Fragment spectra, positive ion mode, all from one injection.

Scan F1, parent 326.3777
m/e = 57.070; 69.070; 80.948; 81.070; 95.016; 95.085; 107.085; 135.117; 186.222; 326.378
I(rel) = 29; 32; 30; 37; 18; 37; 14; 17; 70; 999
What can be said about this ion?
Best ion formula, uncertain: C22H48N+. Retention 283 s.

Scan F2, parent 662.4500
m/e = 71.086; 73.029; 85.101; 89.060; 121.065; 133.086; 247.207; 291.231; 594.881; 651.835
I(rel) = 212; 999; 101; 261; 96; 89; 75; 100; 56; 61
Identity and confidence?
Likely formula C34H60O11 ([M+NH4]+, ion C34H64NO11+). Likely class: Benzene and substituted derivatives. Estimated probability 0.90. Retention 283 s.
Chance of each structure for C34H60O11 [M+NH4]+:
  CCCCCCCCCc1ccc(OCCOCCOCCOCCOCCOCCOCCOCCOCCOC=O)cc1 (in silico), p=0.14
  CCCCCCCCCc1ccc(OCCOCCOCCOCCOCCOCCOCCOCCOCCC(=O)O)cc1, p=0.13
  CCCCCCCCCc1ccc(OCCOCCOCCOCCOCCOCCOCCOCCOCC(=O)OC)cc1, p=0.05
  not listed, p=0.68

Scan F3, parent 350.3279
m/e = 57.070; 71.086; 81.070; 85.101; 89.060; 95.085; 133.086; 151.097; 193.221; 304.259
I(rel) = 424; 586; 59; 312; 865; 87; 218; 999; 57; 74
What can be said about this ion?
[M+NH4]+ of C19H40O4; a weak lead is 2-[2-(2-tridecoxyethoxy)ethoxy]ethanol, CCCCCCCCCCCCCOCCOCCOCCO or something close to it. Likely class: Organooxygen compounds. Estimated probability 0.57. Retention 284 s.
Chance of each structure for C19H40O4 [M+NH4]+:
  2-[2-(2-tridecoxyethoxy)ethoxy]ethanol, CCCCCCCCCCCCCOCCOCCOCCO, p=0.57
  2-[2-[2-(11-methyldodecoxy)ethoxy]ethoxy]ethanol, CC(C)CCCCCCCCCCOCCOCCOCCO, p=0.07
  not listed, p=0.36

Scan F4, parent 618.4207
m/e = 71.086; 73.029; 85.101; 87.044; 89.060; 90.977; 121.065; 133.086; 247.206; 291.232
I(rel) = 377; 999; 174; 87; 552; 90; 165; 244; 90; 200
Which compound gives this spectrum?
Best ion formula, uncertain: C32H60NO10+. Estimated probability 0.63. Retention 284 s.
Chance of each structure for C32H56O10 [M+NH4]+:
  CCCCCCCCCc1ccc(OCCOCCOCCOCCOCCOCCOCCOCCOC=O)cc1 (in silico), p=0.10
  CCCCCCCCCc1ccc(OCCOCCOCCOCCOCCOCCOCCOCCC(=O)O)cc1, p=0.04
  not listed, p=0.86

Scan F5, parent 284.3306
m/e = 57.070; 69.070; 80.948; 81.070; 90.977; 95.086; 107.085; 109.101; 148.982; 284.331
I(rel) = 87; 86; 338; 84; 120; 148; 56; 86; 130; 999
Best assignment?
The ion is C19H42N+. A better scan would help confirm this. Retention 285 s.

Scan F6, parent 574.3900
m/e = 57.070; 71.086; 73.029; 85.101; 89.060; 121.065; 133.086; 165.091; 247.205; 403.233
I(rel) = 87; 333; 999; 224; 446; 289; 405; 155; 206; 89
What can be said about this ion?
[M+NH4]+ of C30H52O9; a weak lead is CCCCCCCCCc1ccc(OCCOCCOCCOCCOCCOCCOCCC(=O)O)cc1 or something close to it. Estimated probability 0.52. Retention 285 s.
Chance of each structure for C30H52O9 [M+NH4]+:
  CCCCCCCCCc1ccc(OCCOCCOCCOCCOCCOCCOCCC(=O)O)cc1, p=0.21
  CCCCCCCCCc1ccc(OCCOCCOCCOCCOCCOCCOCCOC=O)cc1 (in silico), p=0.05
  not listed, p=0.74

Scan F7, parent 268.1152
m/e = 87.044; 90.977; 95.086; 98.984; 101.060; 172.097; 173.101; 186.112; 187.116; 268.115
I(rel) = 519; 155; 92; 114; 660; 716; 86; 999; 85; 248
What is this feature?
Low-mass fragments fit 95.086 C7H11+, 87.044 C4H7O2+. Retention 285 s.

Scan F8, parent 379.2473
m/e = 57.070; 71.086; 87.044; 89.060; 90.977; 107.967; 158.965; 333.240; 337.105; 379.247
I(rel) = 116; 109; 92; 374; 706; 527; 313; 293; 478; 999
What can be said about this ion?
Best ion formula, uncertain: C22H35O5+. This spectrum alone may not be enough to confirm it. Much of the strong signal is not assigned to this ion. Retention 286 s.

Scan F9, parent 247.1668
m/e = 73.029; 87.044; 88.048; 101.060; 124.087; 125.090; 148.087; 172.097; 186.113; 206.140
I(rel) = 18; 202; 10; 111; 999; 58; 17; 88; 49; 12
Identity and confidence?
Best ion formula, uncertain: C12H19N6+. Another ion of the same compound would help confirm this. Estimated probability 0.65. Retention 287 s.

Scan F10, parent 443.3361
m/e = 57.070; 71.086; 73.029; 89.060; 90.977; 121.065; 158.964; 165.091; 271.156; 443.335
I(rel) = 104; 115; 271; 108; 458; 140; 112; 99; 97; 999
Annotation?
Best ion formula, uncertain: C23H48NaO6+. Another ion of the same compound would help confirm this. Estimated probability 0.63. Retention 288 s.

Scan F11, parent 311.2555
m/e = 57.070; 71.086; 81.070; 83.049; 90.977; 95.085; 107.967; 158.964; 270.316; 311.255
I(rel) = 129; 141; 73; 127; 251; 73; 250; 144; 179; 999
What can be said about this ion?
Likely formula C17H36O3 ([M+Na]+, ion C17H36NaO3+). Another ion of the same compound would help confirm this. Estimated probability 0.88. Retention 288 s.

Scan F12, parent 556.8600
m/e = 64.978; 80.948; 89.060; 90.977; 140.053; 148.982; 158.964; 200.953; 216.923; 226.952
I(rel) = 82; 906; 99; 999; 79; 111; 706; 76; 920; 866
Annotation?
Reads as inorganic or metal-containing ion. Estimated probability 0.80. Retention 289 s.

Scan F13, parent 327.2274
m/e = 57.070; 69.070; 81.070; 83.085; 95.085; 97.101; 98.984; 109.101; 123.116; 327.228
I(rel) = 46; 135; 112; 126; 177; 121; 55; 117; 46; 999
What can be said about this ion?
Candidate ion formulas, none certain: C17H31N2O4+, score 0.30. Low-mass fragments fit 109.101 C8H13+, 97.101 C7H13+, 95.085 C7H11+, 83.085 C6H11+, 69.070 C5H9+. Retention 291 s.

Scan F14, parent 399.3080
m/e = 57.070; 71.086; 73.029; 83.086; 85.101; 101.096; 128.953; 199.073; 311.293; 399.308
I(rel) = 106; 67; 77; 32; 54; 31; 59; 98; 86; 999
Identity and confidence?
[M+Na]+ of C21H44O5; a weak lead is 2-[2-[2-(2-tridecoxyethoxy)ethoxy]ethoxy]ethanol, CCCCCCCCCCCCCOCCOCCOCCOCCO or something close to it. Likely class: Organooxygen compounds. Another ion of the same compound would help confirm this. Estimated probability 0.53. Retention 291 s.

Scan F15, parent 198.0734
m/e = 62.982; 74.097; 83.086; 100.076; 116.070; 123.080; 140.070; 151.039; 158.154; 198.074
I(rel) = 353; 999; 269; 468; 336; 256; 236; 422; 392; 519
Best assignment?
Low-mass fragments fit 116.070 C5H10NO2+, 74.097 C4H12N+. Retention 291 s.

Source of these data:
Acquired on: Q Exactive
Run type: blank
Method: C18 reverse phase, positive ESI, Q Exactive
